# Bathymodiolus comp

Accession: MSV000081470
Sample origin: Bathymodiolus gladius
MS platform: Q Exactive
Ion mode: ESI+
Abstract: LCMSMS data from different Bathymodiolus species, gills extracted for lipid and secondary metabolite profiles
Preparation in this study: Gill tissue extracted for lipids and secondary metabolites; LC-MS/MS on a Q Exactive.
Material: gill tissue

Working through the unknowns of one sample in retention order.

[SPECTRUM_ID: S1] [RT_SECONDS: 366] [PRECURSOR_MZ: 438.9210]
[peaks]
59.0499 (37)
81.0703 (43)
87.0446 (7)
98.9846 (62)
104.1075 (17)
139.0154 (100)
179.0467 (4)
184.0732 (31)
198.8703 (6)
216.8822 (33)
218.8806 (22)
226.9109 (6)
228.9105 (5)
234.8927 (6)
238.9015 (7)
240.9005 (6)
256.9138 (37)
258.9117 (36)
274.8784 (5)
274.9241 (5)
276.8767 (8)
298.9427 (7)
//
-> Low-mass fragments fit 104.1075 C5H14NO+, 87.0446 C4H7O2+, 81.0703 C6H9+. Commonly read as 104.1075 (choline), though other structures fit. No confident formula. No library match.

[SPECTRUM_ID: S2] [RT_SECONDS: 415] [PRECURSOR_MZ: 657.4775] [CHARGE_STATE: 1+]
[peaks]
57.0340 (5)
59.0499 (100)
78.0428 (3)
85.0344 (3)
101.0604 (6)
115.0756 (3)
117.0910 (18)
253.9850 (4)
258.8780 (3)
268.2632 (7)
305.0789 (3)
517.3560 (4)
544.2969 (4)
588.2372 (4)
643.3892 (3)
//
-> [M+H]+ of C33H68O12, probably PPG (11), CC(O)COC(C)COC(C)COC(C)COC(C)COC(C)COC(C)COC(C)COC(C)COC(C)COC(C)CO. Confidence 0.90.
Peaks:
  117.0910: C6H13O2+
  101.0604: C5H9O2+
  59.0499: C3H7O+
  57.0340: C3H5O+
Possible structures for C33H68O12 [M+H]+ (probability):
  PPG (11), CC(O)COC(C)COC(C)COC(C)COC(C)COC(C)COC(C)COC(C)COC(C)COC(C)COC(C)CO 90%
  something else 10%

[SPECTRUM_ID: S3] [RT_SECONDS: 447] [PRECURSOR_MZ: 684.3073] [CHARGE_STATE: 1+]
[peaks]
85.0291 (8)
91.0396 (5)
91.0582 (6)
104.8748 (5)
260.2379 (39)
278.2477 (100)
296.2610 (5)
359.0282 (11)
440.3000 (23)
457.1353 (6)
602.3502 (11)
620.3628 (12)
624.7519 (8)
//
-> Low-mass fragments fit 91.0396 C3H7O3+, 85.0291 C4H5O2+. No confident formula. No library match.
